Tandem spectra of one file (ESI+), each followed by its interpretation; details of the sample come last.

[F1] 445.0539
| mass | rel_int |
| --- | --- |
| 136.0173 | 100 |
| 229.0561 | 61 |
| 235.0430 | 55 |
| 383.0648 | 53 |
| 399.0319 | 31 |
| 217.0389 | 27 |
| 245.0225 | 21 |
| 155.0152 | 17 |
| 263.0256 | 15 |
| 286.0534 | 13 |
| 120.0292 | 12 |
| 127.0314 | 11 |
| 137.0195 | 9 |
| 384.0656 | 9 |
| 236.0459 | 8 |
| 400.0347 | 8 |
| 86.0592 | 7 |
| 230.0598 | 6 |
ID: By mass alone: 86.0592 C4H8NO+. No formula scored well. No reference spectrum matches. Eluted at 166 s.

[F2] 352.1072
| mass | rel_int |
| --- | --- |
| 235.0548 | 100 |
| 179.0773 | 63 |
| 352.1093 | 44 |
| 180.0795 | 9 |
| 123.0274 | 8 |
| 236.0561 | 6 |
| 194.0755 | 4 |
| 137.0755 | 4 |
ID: No formula scored well. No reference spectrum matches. Eluted at 194 s.

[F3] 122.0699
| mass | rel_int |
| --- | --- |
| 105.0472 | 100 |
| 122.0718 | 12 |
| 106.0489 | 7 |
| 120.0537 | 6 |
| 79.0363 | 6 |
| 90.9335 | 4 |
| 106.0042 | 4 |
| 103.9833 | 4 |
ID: Composition C6H8N3+; not identified further. A better scan would help confirm this. Eluted at 196 s.

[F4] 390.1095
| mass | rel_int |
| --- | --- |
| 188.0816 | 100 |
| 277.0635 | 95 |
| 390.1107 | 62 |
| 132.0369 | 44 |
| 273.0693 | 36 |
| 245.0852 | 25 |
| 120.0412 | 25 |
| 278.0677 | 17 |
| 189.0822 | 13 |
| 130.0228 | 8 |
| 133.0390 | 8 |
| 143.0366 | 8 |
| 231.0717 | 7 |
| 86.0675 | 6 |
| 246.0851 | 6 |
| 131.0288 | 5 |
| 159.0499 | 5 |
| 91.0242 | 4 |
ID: Ranked ion formulas (unconfirmed): C16H19F3N3O3S+ (score 0.27, explains 94%). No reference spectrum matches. Eluted at 180 s.

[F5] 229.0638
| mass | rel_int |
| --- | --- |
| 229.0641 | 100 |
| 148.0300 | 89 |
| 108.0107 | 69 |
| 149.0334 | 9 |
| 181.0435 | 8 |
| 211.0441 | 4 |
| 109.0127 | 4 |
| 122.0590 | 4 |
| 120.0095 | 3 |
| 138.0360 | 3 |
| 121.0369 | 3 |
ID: Ranked ion formulas (unconfirmed): C9H13N2O3S+ (score 0.61, explains 71%). The first would be C9H12N2O3S as [M+H]+. Under C9H13N2O3S+: main product ions: 181.0435 C8H9N2OS+, 122.0590 C7H8NO+, 108.0107 C2H6NO2S+. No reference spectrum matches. Eluted at 183 s.

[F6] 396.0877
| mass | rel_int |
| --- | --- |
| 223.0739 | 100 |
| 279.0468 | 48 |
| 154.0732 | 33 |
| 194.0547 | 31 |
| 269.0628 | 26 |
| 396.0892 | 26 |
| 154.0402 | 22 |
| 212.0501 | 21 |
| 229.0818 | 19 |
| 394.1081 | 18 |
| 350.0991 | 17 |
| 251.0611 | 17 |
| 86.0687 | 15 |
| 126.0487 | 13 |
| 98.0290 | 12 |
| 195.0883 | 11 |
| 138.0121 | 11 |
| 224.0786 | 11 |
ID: Ranked ion formulas (unconfirmed): C16H18N3O7S+ (score 0.14, explains 84%). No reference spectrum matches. Eluted at 182 s.

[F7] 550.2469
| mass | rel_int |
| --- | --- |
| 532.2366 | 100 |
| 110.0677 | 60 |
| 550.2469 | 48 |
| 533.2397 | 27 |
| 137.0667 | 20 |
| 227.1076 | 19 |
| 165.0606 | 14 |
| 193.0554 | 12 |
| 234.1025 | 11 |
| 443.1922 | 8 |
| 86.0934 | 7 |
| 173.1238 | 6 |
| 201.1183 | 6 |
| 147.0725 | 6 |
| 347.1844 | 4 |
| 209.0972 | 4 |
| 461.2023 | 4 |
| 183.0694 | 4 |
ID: Mass differences fit H2O to 532.2366. No formula scored well. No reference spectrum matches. Eluted at 133 s.

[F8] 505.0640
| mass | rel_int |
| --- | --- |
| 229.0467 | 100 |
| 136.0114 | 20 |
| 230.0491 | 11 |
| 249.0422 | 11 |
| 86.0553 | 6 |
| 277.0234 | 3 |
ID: Ranked ion formulas (unconfirmed): C18H18N4NaO10S+ (score 0.09, explains 92%). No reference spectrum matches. Eluted at 156 s.

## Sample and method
Source given for the study: Escherichia coli
Instrument: maXis 4G
This injection: extract: solid-phase extraction, methanol eluate; medium: tryptic soy broth; material: culture supernatant
Study: AMG Bloom Attack
Accession: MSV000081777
